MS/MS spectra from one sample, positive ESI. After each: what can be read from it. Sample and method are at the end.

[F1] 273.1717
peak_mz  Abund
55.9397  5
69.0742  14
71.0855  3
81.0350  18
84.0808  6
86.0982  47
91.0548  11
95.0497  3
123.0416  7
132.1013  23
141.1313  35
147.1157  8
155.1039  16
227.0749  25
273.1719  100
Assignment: Precursor loses C5H8O4 to 141.1313. By mass alone: 95.0497 C6H7O+, 84.0808 C5H10N+, 71.0855 C5H11+. Formula: undetermined. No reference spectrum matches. Eluted at 16.6 min.

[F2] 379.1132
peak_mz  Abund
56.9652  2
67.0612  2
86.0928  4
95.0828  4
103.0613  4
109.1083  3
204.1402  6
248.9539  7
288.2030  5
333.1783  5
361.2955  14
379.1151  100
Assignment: Composition C20H20NaO6+; not identified further. This ion alone may not settle the call. Eluted at 16.5 min.

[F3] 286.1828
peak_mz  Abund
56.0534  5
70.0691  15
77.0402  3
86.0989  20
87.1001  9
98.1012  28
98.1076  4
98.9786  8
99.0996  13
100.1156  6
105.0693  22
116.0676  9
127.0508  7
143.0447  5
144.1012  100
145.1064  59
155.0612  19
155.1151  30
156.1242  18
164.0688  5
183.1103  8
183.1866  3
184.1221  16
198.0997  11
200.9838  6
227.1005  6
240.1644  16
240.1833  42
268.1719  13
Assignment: Composition C14H25N2O4+; not identified further. What was isolated is the M+1 isotope of that ion. Eluted at 16.5 min.

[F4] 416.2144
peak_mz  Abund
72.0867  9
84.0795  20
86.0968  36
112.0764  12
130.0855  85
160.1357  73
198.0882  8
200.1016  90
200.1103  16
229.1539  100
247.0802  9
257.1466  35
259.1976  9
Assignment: By mass alone: 112.0764 C6H10NO+, 86.0968 C5H12N+. Formula: undetermined. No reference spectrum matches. Eluted at 16.6 min.

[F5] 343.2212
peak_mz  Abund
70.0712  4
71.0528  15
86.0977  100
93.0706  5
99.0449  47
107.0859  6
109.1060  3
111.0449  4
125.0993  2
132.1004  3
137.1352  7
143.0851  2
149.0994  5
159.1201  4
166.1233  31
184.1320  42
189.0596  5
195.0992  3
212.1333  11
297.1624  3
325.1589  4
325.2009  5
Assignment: By mass alone: 166.1233 C10H16NO+, 107.0859 C8H11+, 99.0449 C5H7O2+. Formula: undetermined. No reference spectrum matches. Eluted at 16.6 min.

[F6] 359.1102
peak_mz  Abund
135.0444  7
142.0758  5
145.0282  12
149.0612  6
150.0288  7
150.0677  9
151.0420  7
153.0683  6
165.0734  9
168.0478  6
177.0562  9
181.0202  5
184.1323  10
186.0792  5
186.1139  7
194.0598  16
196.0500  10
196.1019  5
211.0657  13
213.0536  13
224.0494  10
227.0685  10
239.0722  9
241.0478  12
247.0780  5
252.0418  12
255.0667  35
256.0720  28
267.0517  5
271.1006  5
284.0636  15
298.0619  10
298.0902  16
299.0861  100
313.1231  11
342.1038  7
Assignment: Precursor loses C5H8O4 to 227.0685, C6H10O4 to 213.0536. Formula: undetermined. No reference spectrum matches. Eluted at 16.6 min.

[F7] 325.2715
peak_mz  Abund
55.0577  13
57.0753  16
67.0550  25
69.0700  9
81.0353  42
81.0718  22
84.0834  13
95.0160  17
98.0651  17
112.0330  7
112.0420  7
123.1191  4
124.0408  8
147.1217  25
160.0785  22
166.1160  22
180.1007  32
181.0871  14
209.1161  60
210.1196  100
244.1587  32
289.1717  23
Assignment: By mass alone: 69.0700 C5H9+, 67.0550 C5H7+. Formula: undetermined. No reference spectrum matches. Eluted at 16.6 min.

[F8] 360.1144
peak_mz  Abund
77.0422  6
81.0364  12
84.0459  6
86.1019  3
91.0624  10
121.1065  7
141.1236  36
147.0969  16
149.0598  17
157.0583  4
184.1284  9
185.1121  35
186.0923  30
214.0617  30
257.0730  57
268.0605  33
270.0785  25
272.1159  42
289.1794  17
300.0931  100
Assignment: Precursor loses C2H4O2 to 300.0931. Formula: undetermined. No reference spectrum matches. Eluted at 16.6 min.

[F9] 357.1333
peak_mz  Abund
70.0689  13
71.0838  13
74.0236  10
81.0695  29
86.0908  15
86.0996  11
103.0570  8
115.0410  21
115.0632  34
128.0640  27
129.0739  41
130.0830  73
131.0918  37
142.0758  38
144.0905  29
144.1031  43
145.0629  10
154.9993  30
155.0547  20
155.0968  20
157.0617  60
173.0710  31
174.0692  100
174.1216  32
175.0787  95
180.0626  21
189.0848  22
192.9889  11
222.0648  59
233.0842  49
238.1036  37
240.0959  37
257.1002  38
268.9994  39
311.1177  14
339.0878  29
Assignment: Tentative composition C20H21O6+. This ion alone may not settle the call. Eluted at 16.6 min.

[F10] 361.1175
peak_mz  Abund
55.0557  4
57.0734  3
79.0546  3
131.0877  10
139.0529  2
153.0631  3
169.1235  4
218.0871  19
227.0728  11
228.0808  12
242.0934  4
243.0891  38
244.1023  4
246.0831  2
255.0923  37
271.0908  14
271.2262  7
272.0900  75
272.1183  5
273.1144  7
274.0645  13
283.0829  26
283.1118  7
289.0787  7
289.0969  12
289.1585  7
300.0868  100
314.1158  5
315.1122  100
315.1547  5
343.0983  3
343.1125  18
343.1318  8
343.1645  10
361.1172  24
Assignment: Tentative composition C21H17N2O4+. (p = 0.54). Eluted at 16.5 min.
Peaks: 361.1172: C21H17N2O4+ precursor | 315.1122: C20H15N2O2+ loss of CH2O2 | 289.0969: C18H13N2O2+ loss of C3H4O2 | 283.0829: C16H13NO4+• | 272.0900: C15H14NO4+ loss of C6H3N | 255.0923: C18H11N2+ | 243.0891: C14H13NO3+• | 228.0808: C17H10N+ | 227.0728: C17H9N+•
Structure candidates for C21H16N2O4 [M+H]+, most likely first: COc1ccc(C=Cc2cn(-c3ccc(C(=O)O)c(O)c3)cc2C#N)cc1 (0.06) | COc1cc(-c2ccc3c(c2)Nc2ccccc2NC3=O)ccc1C(=O)O (0.05) | other (0.89)

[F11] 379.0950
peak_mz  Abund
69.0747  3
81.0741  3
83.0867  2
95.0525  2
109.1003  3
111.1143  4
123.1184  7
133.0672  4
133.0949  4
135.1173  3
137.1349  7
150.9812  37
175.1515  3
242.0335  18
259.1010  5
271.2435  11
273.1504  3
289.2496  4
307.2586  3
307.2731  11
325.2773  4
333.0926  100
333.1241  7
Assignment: Precursor loses CH2O2 to 333.0926. Tentative formulas, best first: C17H19N2O6S+ 0.67. The first would be C17H18N2O6S as [M+H]+. Under C17H19N2O6S+: fragments: 333.0926 C16H17N2O4S+, 150.9812 C2H3N2O4S+. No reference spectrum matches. Eluted at 16.6 min.

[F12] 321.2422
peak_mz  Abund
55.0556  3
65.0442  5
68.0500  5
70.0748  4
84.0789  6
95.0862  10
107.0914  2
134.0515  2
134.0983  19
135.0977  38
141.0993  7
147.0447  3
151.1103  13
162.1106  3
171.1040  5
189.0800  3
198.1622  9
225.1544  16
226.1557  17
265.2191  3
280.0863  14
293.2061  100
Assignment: Tentative composition C20H33O3+. The call may need more than this one scan. Much of the strong signal is not assigned to this ion. Eluted at 16.5 min.

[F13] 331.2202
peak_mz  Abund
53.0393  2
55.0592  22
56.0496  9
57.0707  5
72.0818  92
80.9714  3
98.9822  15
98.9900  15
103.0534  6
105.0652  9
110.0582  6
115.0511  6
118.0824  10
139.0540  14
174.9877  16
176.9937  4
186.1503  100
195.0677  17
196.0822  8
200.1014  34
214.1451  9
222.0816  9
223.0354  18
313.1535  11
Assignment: By mass alone: 105.0652 C3H9N2O2+, 72.0818 C4H10N+, 56.0496 C3H6N+. Formula: undetermined. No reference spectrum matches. Eluted at 16.6 min.

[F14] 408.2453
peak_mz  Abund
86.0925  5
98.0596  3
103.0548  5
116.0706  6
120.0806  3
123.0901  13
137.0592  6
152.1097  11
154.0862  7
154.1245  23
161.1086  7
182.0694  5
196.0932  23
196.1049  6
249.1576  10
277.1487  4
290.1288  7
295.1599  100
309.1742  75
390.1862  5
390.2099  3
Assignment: By mass alone: 116.0706 C5H10NO2+, 103.0548 C8H7+. Formula: undetermined. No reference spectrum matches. Eluted at 16.6 min.

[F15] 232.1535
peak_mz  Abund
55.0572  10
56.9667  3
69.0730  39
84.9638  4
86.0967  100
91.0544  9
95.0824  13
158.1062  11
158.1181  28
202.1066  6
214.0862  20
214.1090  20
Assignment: Precursor loses C6H10O4 to 86.0967. By mass alone: 158.1181 C8H16NO2+, 86.0967 C5H12N+. Formula: undetermined. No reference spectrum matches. Eluted at 16.6 min.

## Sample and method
Source given for the study: vinegar
MS platform: Agilent 5977B,  TripleTOF5600
Run details: material: commercial vinegar
Data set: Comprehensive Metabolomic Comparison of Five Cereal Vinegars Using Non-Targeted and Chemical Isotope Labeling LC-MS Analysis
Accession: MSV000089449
